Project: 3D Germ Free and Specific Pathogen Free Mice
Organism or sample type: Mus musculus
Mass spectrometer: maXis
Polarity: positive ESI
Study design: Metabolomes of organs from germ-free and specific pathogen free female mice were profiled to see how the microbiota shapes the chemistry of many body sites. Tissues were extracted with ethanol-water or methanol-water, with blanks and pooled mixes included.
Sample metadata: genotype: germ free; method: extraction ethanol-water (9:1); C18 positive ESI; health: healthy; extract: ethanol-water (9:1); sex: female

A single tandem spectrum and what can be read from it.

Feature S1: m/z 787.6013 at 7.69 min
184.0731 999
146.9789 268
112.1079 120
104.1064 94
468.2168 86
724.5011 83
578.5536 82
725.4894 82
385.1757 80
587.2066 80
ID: Best ion formula, uncertain: C44H85NO8P+. What was isolated is the M+1 isotope of that ion. Estimated probability 0.63.
